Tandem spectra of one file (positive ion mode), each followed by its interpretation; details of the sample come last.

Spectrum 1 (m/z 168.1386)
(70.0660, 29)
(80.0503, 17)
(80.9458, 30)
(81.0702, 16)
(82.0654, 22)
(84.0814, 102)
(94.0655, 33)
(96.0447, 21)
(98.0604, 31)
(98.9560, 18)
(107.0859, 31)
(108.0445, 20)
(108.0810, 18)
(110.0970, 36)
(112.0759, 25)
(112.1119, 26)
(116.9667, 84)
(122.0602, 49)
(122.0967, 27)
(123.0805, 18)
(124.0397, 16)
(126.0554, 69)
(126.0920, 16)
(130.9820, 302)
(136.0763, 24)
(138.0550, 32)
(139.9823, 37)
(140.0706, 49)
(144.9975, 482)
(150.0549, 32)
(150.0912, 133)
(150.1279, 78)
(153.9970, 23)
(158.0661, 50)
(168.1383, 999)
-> C10H18NO+; most likely C10H17NO as [M+H]+. No structure assigned. It comes off at 0.9 min.

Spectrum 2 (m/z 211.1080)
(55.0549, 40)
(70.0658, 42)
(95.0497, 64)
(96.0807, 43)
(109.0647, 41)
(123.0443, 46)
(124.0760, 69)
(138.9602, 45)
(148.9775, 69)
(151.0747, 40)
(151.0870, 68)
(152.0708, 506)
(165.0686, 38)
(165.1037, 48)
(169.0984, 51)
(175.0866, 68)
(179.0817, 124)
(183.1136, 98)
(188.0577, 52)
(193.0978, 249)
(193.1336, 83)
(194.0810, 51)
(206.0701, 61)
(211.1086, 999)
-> Tentative composition C10H15N2O3+. It comes off at 1.0 min.
Fragment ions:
55.0549: C4H7+
70.0658: C4H8N+
95.0497: C6H7O+
96.0807: C6H10N+
109.0647: C7H9O+
123.0443: C7H7O2+ (C3H8N2O lost)
124.0760: C7H10NO+ (C3H5NO2 lost)
151.0870: C8H11N2O+ (C2H4O2 lost)
152.0708: C8H10NO2+ (C2H5NO lost)
165.1037: C9H13N2O+ (CH2O2 lost)
169.0984: C8H13N2O2+ (C2H2O lost)
175.0866: C10H11N2O+ (2 H2O lost)
179.0817: C9H11N2O2+ (CH4O lost)
183.1136: C9H15N2O2+ (CO lost)
193.0978: C10H13N2O2+ (H2O lost)
194.0810: C10H12NO3+ (NH3 lost)
211.1086: precursor

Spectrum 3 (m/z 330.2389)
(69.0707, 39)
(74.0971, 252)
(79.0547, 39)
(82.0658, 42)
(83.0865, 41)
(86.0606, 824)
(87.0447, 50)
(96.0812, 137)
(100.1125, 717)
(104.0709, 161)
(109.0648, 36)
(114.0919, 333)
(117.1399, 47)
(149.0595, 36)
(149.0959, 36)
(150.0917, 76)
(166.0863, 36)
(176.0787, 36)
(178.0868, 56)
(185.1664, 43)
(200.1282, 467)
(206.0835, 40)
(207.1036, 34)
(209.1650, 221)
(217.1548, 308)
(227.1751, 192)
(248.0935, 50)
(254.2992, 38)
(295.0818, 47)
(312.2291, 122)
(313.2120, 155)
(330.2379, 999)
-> Precursor loses H2O to 312.2291. Small ions: 150.0917 C9H12NO+, 114.0919 C6H12NO+, 104.0709 C4H10NO2+, 100.1125 C6H14N+, 96.0812 C6H10N+, 87.0447 C4H7O2+, 86.0606 C4H8NO+, 82.0658 C5H8N+, 74.0971 C4H12N+. It comes off at 1.4 min.

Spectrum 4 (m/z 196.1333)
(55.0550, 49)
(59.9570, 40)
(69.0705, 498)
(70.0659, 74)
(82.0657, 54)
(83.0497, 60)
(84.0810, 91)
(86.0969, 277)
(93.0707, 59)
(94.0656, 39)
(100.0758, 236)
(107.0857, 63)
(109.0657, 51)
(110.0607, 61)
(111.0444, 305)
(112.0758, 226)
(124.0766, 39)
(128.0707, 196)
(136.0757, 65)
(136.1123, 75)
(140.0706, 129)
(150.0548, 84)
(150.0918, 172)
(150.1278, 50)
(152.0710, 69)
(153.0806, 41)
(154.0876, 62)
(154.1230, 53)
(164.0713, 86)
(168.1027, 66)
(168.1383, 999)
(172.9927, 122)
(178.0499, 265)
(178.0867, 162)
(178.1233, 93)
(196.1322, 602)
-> Precursor loses CO to 168.1383, C2H6O to 150.0918, C4H8 to 140.0706, C5H8 to 128.0707. Small ions: 168.1027 C9H14NO2+, 154.1230 C9H16NO+, 152.0710 C8H10NO2+, 150.0918 C9H12NO+, 136.1123 C9H14N+, 136.0757 C8H10NO+, 128.0707 C6H10NO2+, 112.0758 C6H10NO+, 111.0444 C6H7O2+, 110.0607 C6H8NO+, 107.0857 C8H11+, 100.0758 C5H10NO+, 93.0707 C7H9+, 86.0969 C5H12N+, 84.0810 C5H10N+, 83.0497 C5H7O+, 82.0657 C5H8N+, 69.0705 C5H9+. It comes off at 1.7 min.

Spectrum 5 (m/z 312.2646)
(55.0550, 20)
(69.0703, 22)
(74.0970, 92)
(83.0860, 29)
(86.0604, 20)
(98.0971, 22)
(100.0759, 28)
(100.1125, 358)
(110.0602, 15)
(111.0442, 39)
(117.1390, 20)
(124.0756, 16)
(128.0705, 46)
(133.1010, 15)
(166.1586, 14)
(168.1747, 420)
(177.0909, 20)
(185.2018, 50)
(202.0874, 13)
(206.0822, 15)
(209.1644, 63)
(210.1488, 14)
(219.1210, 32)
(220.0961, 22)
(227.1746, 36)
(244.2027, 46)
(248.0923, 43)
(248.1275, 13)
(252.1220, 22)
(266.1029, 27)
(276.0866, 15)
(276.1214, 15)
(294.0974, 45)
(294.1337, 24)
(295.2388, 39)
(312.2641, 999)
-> Tentative composition C17H34N3O2+. It comes off at 2.1 min.
Fragment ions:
55.0550: C4H7+
69.0703: C5H9+
74.0970: C4H12N+
83.0860: C6H11+
86.0604: C4H8NO+
98.0971: C6H12N+
100.0759: C5H10NO+
100.1125: C6H14N+
111.0442: C6H7O2+
117.1390: C6H17N2+
128.0705: C6H10NO2+
168.1747: C11H22N+
185.2018: C11H25N2+
244.2027: C12H26N3O2+ (C5H8 lost)
295.2388: C17H31N2O2+ (NH3 lost)
312.2641: precursor

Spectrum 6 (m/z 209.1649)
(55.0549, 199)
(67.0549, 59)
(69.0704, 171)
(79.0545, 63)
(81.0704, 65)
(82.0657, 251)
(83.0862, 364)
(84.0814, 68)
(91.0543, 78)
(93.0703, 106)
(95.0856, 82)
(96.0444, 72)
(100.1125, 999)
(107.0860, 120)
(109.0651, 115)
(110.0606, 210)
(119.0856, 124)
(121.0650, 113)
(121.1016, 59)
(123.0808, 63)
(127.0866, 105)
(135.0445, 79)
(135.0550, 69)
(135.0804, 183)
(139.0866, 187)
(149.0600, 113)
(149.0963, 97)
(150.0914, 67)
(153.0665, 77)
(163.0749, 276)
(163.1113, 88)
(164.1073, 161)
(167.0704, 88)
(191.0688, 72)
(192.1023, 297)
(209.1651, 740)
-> The ion is C12H21N2O+. This scan alone may not settle the call. It comes off at 2.3 min.
Fragment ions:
55.0549: C4H7+
67.0549: C5H7+
69.0704: C5H9+
79.0545: C6H7+
81.0704: C6H9+
82.0657: C5H8N+
83.0862: C6H11+
84.0814: C5H10N+
91.0543: C7H7+
93.0703: C7H9+
95.0856: C7H11+
96.0444: C5H6NO+
100.1125: C6H14N+
107.0860: C8H11+
109.0651: C7H9O+
110.0606: C6H8NO+ (C6H13N lost)
119.0856: C9H11+ (C3H10N2O lost)
121.0650: C8H9O+ (C4H12N2 lost)
121.1016: C9H13+ (C3H8N2O lost)
123.0808: C8H11O+ (C4H10N2 lost)
127.0866: C6H11N2O+ (C6H10 lost)
135.0804: C9H11O+ (C3H10N2 lost)
139.0866: C7H11N2O+ (C5H10 lost)
149.0963: C10H13O+ (C2H8N2 lost)
150.0914: C9H12NO+ (C3H9N lost)
164.1073: C10H14NO+ (C2H7N lost)
209.1651: precursor

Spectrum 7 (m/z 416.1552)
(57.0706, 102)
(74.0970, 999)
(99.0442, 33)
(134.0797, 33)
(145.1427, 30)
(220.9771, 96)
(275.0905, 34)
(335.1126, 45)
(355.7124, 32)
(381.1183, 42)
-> Tentative composition C18H26NO10+. This ion alone may not settle the call. It comes off at 2.6 min.
Fragment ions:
57.0706: C4H9+
381.1183: C18H21O9+ (H2O + NH3 lost)

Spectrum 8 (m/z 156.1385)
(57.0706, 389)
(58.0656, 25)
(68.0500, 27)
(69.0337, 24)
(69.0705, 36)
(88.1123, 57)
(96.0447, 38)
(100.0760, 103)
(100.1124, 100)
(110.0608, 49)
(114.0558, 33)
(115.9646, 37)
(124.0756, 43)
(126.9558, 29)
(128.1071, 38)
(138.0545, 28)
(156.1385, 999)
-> C9H18NO+; most likely C9H17NO as [M+H]+. No structure assigned. It comes off at 2.9 min.
Fragment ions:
57.0706: C4H9+ (C5H9NO lost)
58.0656: C3H8N+ (C6H10O lost)
68.0500: C4H6N+ (C5H12O lost)
69.0337: C4H5O+ (C5H13N lost)
69.0705: C5H9+ (C4H9NO lost)
88.1123: C5H14N+ (C4H4O lost)
100.0760: C5H10NO+ (C4H8 lost)
100.1124: C6H14N+ (C3H4O lost)
128.1071: C7H14NO+ (C2H4 lost)
156.1385: precursor
Chance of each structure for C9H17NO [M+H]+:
3-methyl-N-(2-methylpropyl)but-2-enamide, CC(C)=CC(=O)NCC(C)C 0.06
N-(2-methylpropyl)pent-4-enamide, C=CCCC(=O)NCC(C)C 0.04
none of these 0.90

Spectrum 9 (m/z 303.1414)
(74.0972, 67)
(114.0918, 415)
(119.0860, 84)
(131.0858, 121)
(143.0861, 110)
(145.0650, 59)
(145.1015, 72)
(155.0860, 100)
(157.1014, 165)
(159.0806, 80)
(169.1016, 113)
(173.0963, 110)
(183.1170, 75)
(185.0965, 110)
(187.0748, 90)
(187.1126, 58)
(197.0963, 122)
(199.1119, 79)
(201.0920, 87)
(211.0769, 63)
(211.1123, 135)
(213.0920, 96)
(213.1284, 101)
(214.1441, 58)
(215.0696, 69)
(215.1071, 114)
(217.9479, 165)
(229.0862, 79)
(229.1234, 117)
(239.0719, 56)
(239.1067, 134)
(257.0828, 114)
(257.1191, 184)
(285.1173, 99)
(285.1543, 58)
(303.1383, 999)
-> Probably not a sample metabolite as such: calcium adduct ion, CaC12H27N2O2S+. It comes off at 2.9 min.

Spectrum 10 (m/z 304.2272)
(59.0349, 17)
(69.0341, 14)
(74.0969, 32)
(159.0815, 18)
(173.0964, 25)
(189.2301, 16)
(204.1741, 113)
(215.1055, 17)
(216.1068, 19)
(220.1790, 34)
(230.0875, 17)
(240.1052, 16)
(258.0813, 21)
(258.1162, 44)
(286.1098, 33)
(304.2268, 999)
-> Small ions: 173.0964 C12H13O+, 74.0969 C4H12N+, 69.0341 C4H5O+. It comes off at 3.4 min.

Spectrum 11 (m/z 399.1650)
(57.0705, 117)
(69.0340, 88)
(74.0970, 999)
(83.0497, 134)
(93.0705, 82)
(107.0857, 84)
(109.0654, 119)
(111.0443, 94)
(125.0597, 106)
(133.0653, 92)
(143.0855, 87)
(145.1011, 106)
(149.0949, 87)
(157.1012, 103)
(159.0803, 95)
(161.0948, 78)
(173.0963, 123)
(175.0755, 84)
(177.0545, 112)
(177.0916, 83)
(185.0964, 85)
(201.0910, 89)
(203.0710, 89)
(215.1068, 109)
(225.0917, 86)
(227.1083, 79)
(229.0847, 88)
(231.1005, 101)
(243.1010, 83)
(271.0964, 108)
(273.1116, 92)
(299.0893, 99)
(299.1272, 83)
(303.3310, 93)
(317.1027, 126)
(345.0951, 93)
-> Tentative composition C19H27O9+. It comes off at 3.5 min.

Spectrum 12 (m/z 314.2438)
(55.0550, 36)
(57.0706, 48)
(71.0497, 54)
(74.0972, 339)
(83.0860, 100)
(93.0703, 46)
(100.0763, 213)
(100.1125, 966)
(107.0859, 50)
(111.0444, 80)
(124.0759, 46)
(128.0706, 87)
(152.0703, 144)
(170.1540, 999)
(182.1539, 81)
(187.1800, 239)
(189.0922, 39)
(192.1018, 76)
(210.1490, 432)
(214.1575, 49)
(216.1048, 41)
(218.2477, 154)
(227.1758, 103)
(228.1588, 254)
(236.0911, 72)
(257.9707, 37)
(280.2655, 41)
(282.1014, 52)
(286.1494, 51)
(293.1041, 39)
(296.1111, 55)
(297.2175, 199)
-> C16H32N3O3+; most likely C16H31N3O3 as [M+H]+. No structure assigned. It comes off at 3.6 min.
Fragment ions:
57.0706: C4H9+
71.0497: C4H7O+
74.0972: C4H12N+
83.0860: C6H11+
93.0703: C7H9+
100.0763: C5H10NO+
100.1125: C6H14N+
107.0859: C8H11+
111.0444: C6H7O2+
124.0759: C7H10NO+
128.0706: C6H10NO2+
152.0703: C8H10NO2+
170.1540: C10H20NO+
182.1539: C11H20NO+
210.1490: C12H20NO2+
227.1758: C12H23N2O2+ (C4H9NO lost)
297.2175: C16H29N2O3+ (NH3 lost)

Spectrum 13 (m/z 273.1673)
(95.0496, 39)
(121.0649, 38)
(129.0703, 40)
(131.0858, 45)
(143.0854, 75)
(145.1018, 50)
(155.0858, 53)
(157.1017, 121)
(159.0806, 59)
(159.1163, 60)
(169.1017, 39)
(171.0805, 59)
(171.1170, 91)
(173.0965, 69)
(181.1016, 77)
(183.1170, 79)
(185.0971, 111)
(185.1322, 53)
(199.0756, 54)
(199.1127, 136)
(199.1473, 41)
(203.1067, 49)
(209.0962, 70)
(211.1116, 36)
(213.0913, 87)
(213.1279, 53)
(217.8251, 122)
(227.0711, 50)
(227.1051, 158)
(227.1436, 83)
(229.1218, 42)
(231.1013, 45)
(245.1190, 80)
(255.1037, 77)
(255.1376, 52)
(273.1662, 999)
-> Small ions: 171.1170 C13H15+, 169.1017 C13H13+, 157.1017 C12H13+, 155.0858 C12H11+, 145.1018 C11H13+, 131.0858 C10H11+, 129.0703 C10H9+. It comes off at 3.7 min.

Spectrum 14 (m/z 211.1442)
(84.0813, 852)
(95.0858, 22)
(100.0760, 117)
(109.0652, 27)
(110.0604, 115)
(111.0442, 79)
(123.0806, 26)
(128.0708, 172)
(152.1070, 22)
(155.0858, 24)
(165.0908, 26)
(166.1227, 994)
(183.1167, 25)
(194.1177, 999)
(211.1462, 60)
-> C11H19N2O2+; most likely C11H18N2O2 as [M+H]+. No structure assigned. It comes off at 3.7 min.
Fragment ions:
84.0813: C5H10N+
100.0760: C5H10NO+
110.0604: C6H8NO+
111.0442: C6H7O2+
128.0708: C6H10NO2+ (C5H9N lost)
166.1227: C10H16NO+ (CH3NO lost)
194.1177: C11H16NO2+ (NH3 lost)
211.1462: precursor

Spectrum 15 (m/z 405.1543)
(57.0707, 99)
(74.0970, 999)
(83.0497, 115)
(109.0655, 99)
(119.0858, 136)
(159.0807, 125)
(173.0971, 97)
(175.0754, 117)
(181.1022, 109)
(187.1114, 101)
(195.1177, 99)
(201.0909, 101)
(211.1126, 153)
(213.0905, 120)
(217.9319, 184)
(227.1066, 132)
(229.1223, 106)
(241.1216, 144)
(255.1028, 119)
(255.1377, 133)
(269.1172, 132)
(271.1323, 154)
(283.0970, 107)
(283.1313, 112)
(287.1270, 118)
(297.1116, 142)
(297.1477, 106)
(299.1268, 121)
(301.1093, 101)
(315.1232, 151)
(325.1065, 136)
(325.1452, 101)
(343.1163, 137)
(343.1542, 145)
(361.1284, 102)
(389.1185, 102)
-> Tentative composition C21H25O8+. This scan alone may not settle the call. It comes off at 3.7 min.

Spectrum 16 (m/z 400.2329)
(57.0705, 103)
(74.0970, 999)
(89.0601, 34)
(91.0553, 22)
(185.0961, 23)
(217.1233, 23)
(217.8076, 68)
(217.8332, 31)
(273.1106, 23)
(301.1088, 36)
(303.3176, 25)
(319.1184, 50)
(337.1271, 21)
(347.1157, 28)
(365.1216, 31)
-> Small ions: 74.0970 C4H12N+, 57.0705 C4H9+. Candidate ion formulas, none certain: C20H34NO7+ (score 0.55, explains 46%). It comes off at 3.7 min.

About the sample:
Source given for the study: environmental samples
MS platform: Q Exactive HF
Preparation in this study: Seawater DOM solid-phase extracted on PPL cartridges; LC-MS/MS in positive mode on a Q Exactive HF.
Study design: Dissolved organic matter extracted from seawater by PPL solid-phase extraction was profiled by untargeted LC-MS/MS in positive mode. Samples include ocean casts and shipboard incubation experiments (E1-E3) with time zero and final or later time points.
Material: seawater dissolved organic matter
Method: LC-MS/MS positive mode, Q Exactive HF
Setting: incubation experiment E2
Extract: PPL solid-phase extraction
Dataset: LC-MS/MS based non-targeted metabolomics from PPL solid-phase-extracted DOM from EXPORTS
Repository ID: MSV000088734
